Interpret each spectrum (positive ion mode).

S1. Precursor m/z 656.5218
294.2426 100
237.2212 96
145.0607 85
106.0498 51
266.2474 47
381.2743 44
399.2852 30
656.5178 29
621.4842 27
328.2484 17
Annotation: Ion C36H70N3O7+, likely [M+NH4]+ of C36H66N2O7; structure open. Class: Carboxylic acids and derivatives. Confidence 0.91. It comes off at 10.8 min.
Assigned peaks: 106.0498: C3H8NO3+; 145.0607: C5H9N2O3+; 237.2212: C16H29O+; 266.2474: C17H32NO+; 294.2426: C18H32NO2+; 328.2484: C18H34NO4+; 381.2743: C21H37N2O4+; 399.2852: C21H39N2O5+; 621.4842: C36H65N2O6+ (H2O + NH3 lost); 656.5178: precursor
Ranked candidates for C36H66N2O7 [M+NH4]+: CC(C)CCCCCCCC=CCCC(=O)OC(CCCCCCCCCCC(C)C)CC(=O)NCC(=O)NC(CO)C(=O)O: 0.08; CCCCCC=CCCCCCCCC(=O)OC(CCCCCCCC)CCCCCCC(=O)NCC(=O)NC(CO)C(=O)O: 0.05; CCCCCC=CCCCCCCCC(=O)OC(CCCCCCC)CCCCCCCC(=O)NCC(=O)NC(CO)C(=O)O (in silico): 0.03; something else: 0.84

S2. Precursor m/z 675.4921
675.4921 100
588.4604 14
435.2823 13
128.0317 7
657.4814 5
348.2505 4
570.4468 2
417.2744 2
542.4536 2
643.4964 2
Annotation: Tentatively CC(C)CCCCCCCC=CCCC(=O)OC(CCCCCCCCCCCC(C)C)CC(=O)NCC(=O)NC(CO)C(=O)O or a related isomer (C37H68N2O7, [M+Na]+). Class: Carboxylic acids and derivatives. Confidence 0.52. It comes off at 11.3 min.
Assigned peaks: 128.0317: C3H7NNaO3+; 348.2505: C19H35NNaO3+; 435.2823: C22H40N2NaO5+; 542.4536: C33H61NNaO3+; 657.4814: C37H66N2NaO6+ (H2O lost); 675.4921: precursor
Ranked candidates for C37H68N2O7 [M+Na]+: CC(C)CCCCCCCC=CCCC(=O)OC(CCCCCCCCCCCC(C)C)CC(=O)NCC(=O)NC(CO)C(=O)O: 0.41; CCCCCC=CCCCCCCCC(=O)OC(CCCCCCCC)CCCCCCCC(=O)NCC(=O)NC(CO)C(=O)O: 0.10; CCCCCC=CCCCCCCCC(=O)OC(CCCCCCC)CCCCCCCCC(=O)NCC(=O)NC(CO)C(=O)O (in silico): 0.04; something else: 0.45

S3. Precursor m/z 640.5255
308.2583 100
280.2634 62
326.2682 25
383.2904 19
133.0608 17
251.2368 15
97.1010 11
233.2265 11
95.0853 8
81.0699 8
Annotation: Best ion formula, uncertain: C36H70N3O6+. Confidence 0.57. It comes off at 11.7 min.
Assigned peaks: 81.0699: C6H9+; 95.0853: C7H11+; 97.1010: C7H13+; 133.0608: C4H9N2O3+; 233.2265: C17H29+; 251.2368: C17H31O+; 280.2634: C18H34NO+; 308.2583: C19H34NO2+; 326.2682: C19H36NO3+; 383.2904: C21H39N2O4+

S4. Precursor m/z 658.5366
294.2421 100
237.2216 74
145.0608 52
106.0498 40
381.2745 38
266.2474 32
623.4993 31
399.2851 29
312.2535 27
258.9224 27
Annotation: Tentatively CCCCCCCCCCCCCCCCCCC(=O)OC(CCCCC)CCCCCC(=O)NCC(=O)NC(CO)C(=O)O or a related isomer (C36H68N2O7, [M+NH4]+). Class: Carboxylic acids and derivatives. Confidence 0.52. It comes off at 11.8 min.
Assigned peaks: 106.0498: C3H8NO3+; 145.0608: C5H9N2O3+; 237.2216: C16H29O+; 266.2474: C17H32NO+; 294.2421: C18H32NO2+; 312.2535: C18H34NO3+; 399.2851: C21H39N2O5+; 623.4993: C36H67N2O6+ (H2O + NH3 lost)

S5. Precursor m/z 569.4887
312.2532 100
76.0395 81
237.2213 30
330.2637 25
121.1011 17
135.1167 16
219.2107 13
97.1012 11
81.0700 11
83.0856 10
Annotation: Tentatively CC(C)CCCCCCCC=CCCC(=O)OC(CCCCCCCCCCC(C)C)CC(=O)NCC(=O)O or a related isomer (C33H61NO5, [M+NH4]+). Class: Carboxylic acids and derivatives. Confidence 0.50. It comes off at 11.8 min.
Assigned peaks: 76.0395: C2H6NO2+; 81.0700: C6H9+; 83.0856: C6H11+; 97.1012: C7H13+; 121.1011: C9H13+; 135.1167: C10H15+; 219.2107: C16H27+; 237.2213: C16H29O+; 312.2532: C18H34NO3+; 330.2637: C18H36NO4+
Ranked candidates for C33H61NO5 [M+NH4]+: CC(C)CCCCCCCC=CCCC(=O)OC(CCCCCCCCCCC(C)C)CC(=O)NCC(=O)O: 0.14; 2-[8-[(Z)-pentadec-9-enoyl]oxyhexadecanoylamino]acetic acid, CCCCCC=CCCCCCCCC(=O)OC(CCCCCCCC)CCCCCCC(=O)NCC(=O)O: 0.10; something else: 0.76

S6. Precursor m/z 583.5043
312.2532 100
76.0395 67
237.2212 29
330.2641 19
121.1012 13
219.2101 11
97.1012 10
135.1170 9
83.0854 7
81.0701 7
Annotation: Ion C34H67N2O5+, likely [M+NH4]+ of C34H63NO5; structure open. Class: Carboxylic acids and derivatives. Confidence 0.72. It comes off at 11.8 min.
Assigned peaks: 76.0395: C2H6NO2+; 81.0701: C6H9+; 83.0854: C6H11+; 97.1012: C7H13+; 121.1012: C9H13+; 135.1170: C10H15+; 219.2101: C16H27+; 237.2212: C16H29O+; 312.2532: C18H34NO3+; 330.2641: C18H36NO4+

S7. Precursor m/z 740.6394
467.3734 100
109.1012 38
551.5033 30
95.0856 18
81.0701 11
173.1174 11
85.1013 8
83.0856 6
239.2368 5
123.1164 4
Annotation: Best ion formula, uncertain: C44H86NO7+. It comes off at 12.1 min.
Assigned peaks: 81.0701: C6H9+; 83.0856: C6H11+; 85.1013: C6H13+; 95.0856: C7H11+; 109.1012: C8H13+; 123.1164: C9H15+; 173.1174: C9H17O3+; 239.2368: C16H31O+; 467.3734: C28H51O5+; 551.5033: C35H67O4+

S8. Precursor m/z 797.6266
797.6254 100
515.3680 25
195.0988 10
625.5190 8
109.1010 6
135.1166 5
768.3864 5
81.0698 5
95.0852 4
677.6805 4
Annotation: Best ion formula, uncertain: C48H86NaO7+. Another ion of the same compound would help confirm this. It comes off at 12.8 min.

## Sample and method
MS platform: Q Exactive
Run type: blank
Method: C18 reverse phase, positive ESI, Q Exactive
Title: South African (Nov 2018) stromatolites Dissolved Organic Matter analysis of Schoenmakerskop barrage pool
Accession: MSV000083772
